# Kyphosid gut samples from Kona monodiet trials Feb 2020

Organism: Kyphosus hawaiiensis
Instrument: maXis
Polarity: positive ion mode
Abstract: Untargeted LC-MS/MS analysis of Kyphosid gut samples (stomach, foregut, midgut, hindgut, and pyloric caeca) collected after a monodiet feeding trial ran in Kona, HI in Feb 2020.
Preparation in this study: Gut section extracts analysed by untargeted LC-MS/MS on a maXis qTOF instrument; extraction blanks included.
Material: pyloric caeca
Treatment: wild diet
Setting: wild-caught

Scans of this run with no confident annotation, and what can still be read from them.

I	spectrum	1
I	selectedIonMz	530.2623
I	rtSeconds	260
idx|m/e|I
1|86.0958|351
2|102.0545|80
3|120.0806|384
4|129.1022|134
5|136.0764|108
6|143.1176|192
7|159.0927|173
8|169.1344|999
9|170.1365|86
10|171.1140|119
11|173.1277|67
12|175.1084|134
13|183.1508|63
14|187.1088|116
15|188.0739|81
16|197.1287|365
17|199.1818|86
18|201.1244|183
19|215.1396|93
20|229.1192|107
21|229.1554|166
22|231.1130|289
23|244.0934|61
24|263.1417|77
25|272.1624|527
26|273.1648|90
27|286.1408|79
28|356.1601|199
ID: Small ions: 136.0764 C8H10NO+, 102.0545 C4H8NO2+, 86.0958 C5H12N+. Possible markers: 86.0958 (leucine or isoleucine immonium).

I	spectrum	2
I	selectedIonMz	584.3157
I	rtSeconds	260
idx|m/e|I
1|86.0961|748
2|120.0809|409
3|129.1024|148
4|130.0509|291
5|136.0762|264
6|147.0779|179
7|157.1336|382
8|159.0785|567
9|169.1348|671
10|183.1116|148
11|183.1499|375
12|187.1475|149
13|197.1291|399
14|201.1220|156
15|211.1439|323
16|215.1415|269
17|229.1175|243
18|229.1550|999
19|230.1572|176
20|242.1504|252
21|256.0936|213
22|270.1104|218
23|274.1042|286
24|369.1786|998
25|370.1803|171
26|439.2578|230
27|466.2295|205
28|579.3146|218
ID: Small ions: 157.1336 C8H17N2O+, 136.0762 C8H10NO+, 86.0961 C5H12N+. Possible markers: 136.0762 (tyrosine immonium).

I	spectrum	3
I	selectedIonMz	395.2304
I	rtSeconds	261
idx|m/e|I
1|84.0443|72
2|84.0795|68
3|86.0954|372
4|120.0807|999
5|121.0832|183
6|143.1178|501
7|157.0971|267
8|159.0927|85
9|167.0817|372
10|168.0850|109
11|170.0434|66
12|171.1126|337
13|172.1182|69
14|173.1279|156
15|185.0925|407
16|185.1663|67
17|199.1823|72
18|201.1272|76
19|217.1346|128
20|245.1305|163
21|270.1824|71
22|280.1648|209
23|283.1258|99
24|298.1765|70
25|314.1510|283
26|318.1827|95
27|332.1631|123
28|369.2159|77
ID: Small ions: 86.0954 C5H12N+, 84.0443 C4H6NO+. Possible markers: 86.0954 (leucine or isoleucine immonium).

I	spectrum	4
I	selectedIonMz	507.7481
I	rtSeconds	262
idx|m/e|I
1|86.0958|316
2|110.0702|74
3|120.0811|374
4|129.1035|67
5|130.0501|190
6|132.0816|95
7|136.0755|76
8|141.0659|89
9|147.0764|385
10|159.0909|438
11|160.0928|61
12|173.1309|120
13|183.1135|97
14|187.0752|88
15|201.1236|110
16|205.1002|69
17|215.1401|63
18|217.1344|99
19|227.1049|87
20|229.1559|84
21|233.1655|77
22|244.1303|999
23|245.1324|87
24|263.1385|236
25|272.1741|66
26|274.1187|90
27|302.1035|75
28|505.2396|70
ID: Small ions: 159.0909 C10H11N2+, 130.0501 C5H8NO3+, 110.0702 C5H8N3+, 86.0958 C5H12N+. Possible markers: 159.0909 (tryptophan immonium), 86.0958 (leucine or isoleucine immonium).

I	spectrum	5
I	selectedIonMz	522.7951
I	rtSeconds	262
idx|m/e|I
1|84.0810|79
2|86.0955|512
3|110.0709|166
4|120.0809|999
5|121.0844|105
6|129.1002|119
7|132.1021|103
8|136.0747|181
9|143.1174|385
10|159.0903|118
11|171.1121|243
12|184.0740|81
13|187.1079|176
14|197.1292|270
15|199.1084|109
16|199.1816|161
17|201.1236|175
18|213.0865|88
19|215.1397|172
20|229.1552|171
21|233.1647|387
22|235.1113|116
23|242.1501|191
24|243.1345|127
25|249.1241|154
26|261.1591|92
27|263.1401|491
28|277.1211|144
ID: Small ions: 132.1021 C6H14NO2+, 110.0709 C5H8N3+, 86.0955 C5H12N+, 84.0810 C5H10N+. Possible markers: 110.0709 (histidine immonium).

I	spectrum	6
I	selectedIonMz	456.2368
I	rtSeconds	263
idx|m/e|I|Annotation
1|84.0810|40|C5H10N+
2|86.0955|321|C5H12N+
3|87.0990|37|
4|104.1069|300|C5H14NO+
5|110.0710|46|
6|120.0808|107|
7|125.0000|95|C2H6O4P+
8|129.1022|104|
9|132.1048|37|
10|136.0757|36|
11|159.0815|33|
12|183.1497|48|
13|184.0735|999|C5H15NO4P+
14|185.0766|69|
15|185.1649|85|
16|187.1461|32|
17|199.1803|163|
18|201.1219|54|
19|213.1599|35|
20|215.1416|31|
21|227.1761|86|
22|229.1561|258|
23|230.1577|42|
24|245.1842|30|
25|273.1687|48|C14H25O5+
26|438.2220|46|C19H37NO8P+ loss of H2O
27|456.2354|136|C19H39NO9P+ (precursor)
ID: A weak lead: LPC 11:1;O2, C19H38NO9P, [M+H]+. Estimated probability 0.72.

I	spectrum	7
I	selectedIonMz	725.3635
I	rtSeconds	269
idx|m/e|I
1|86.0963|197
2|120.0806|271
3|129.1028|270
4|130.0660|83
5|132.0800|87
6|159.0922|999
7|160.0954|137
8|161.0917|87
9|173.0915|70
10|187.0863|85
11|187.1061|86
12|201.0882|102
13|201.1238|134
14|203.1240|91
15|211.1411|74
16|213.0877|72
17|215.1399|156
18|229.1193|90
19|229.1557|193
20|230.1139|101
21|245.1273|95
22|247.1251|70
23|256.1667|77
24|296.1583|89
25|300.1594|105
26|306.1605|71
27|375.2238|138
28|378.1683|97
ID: Small ions: 173.0915 C7H13N2O3+, 161.0917 C6H13N2O3+, 132.0800 C9H10N+, 86.0963 C5H12N+. Possible markers: 86.0963 (leucine or isoleucine immonium).

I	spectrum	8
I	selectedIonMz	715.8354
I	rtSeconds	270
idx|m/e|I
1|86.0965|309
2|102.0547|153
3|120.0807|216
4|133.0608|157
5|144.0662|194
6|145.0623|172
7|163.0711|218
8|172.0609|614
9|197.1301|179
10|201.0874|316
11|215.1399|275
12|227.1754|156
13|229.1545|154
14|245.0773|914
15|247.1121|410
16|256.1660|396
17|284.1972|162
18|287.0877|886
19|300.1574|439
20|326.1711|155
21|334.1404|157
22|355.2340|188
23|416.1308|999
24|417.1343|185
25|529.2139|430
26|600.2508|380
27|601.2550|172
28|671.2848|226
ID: Small ions: 144.0662 C6H10NO3+, 102.0547 C4H8NO2+, 86.0965 C5H12N+. Possible markers: 86.0965 (leucine or isoleucine immonium).

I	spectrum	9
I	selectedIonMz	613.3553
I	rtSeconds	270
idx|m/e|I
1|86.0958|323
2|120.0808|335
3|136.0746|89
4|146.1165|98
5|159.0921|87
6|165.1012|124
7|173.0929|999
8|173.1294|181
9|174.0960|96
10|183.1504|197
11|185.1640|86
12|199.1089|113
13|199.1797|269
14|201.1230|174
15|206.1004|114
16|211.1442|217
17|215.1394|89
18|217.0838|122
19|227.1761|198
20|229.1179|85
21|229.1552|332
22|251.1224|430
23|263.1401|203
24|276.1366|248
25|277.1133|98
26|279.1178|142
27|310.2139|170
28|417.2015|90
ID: Small ions: 86.0958 C5H12N+. Possible markers: 86.0958 (leucine or isoleucine immonium).

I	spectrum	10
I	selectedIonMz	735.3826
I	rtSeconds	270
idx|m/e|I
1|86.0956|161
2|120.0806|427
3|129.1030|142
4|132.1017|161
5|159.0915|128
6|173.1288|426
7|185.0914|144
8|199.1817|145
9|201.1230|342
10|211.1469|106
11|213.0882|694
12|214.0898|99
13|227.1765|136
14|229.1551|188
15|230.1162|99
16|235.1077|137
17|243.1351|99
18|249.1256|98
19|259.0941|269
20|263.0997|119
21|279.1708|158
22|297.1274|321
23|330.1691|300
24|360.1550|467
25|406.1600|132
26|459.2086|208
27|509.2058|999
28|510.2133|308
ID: Small ions: 159.0915 C10H11N2+, 86.0956 C5H12N+. Possible markers: 86.0956 (leucine or isoleucine immonium).

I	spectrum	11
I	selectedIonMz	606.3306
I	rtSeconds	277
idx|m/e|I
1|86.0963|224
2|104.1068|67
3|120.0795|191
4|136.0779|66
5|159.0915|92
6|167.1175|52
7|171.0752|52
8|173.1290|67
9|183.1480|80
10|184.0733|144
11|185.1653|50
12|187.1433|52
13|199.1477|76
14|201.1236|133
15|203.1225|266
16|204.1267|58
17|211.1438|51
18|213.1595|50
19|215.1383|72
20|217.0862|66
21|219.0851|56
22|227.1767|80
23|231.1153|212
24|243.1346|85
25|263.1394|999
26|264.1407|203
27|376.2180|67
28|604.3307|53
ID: Small ions: 159.0915 C10H11N2+, 104.1068 C5H14NO+, 86.0963 C5H12N+.

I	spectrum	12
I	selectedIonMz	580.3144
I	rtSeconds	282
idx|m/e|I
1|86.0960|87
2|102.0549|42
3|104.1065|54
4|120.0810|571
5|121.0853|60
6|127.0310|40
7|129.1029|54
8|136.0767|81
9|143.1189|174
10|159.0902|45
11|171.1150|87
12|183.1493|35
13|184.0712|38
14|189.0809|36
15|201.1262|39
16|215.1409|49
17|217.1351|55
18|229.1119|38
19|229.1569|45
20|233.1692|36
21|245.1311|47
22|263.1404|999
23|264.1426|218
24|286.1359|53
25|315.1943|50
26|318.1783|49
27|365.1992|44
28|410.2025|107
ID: Small ions: 104.1065 C5H14NO+, 86.0960 C5H12N+.

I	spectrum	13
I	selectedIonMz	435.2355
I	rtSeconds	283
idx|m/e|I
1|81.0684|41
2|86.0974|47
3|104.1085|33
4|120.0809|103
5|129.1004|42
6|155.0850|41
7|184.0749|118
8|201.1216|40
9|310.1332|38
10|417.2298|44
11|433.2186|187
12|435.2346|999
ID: Small ions: 155.0850 C12H11+.

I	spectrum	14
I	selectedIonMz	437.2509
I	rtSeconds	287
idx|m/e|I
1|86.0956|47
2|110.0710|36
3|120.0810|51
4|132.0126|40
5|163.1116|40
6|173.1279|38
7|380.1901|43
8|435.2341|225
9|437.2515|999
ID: Small ions: 86.0956 C5H12N+. Possible markers: 86.0956 (leucine or isoleucine immonium).

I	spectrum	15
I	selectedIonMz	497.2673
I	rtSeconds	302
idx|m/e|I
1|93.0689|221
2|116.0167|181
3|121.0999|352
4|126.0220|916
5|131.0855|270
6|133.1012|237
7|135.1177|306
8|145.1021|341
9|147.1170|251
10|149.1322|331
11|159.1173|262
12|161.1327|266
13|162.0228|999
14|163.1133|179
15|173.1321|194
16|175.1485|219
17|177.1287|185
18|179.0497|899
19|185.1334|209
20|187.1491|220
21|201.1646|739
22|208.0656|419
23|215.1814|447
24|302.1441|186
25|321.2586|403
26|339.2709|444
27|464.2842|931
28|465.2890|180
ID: Small ions: 173.1321 C13H17+, 161.1327 C12H17+, 159.1173 C12H15+, 149.1322 C11H17+, 147.1170 C11H15+, 133.1012 C10H13+, 131.0855 C10H11+, 93.0689 C7H9+.

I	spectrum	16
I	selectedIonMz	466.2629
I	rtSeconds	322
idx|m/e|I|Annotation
1|91.0523|130|
2|93.0694|158|C7H9+
3|95.0858|243|C7H11+
4|105.0692|192|C8H9+
5|107.0852|150|C8H11+
6|109.1020|283|
7|117.0691|179|C9H9+
8|119.0846|352|C9H11+
9|121.1010|194|C9H13+
10|129.0693|224|C10H9+
11|131.0851|459|C10H11+
12|132.0114|980|C4H6NO2S+
13|133.1011|465|C10H13+
14|143.0858|214|C11H11+
15|145.1010|325|C11H13+
16|146.0276|127|C5H8NO2S+
17|147.0793|123|C10H11O+
18|147.1171|392|C11H15+
19|155.0856|133|C12H11+
20|157.1015|295|C12H13+
21|159.1159|243|C12H15+
22|160.0451|139|
23|173.0969|197|
24|175.1108|182|C12H15O+
25|201.1637|142|C15H21+
26|312.1268|999|C15H22NO4S+
27|313.1268|135|
28|314.1375|184|
ID: Likely formula C25H39NO5S ([M+H]+, ion C25H40NO5S+). Estimated probability 0.74.

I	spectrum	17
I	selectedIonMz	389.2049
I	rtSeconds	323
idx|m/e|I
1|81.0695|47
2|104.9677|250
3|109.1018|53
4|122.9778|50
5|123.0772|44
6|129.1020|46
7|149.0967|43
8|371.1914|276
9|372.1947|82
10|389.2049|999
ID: Precursor loses H2O to 371.1914. Small ions: 149.0967 C10H13O+, 109.1018 C8H13+, 81.0695 C6H9+.

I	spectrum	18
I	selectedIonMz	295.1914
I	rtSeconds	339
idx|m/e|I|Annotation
1|81.0697|84|C6H9+
2|105.0685|54|
3|109.0641|111|C7H9O+
4|111.0428|67|
5|125.0616|62|
6|135.1165|36|
7|137.0601|999|C8H9O2+
8|138.0621|119|
9|147.0795|42|C10H11O+
10|149.1323|42|C11H17+
11|151.0756|32|
12|175.1153|46|
13|179.1428|33|
14|203.1809|87|
ID: Likely formula C17H26O4 ([M+H]+, ion C17H27O4+). Estimated probability 0.89.

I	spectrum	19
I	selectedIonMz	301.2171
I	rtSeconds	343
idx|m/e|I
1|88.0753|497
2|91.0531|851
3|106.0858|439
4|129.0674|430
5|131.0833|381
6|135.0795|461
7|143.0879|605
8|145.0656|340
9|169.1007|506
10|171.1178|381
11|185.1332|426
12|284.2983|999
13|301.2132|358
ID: Tentative composition C20H29O2+. Much of the strong signal is not assigned to this ion.
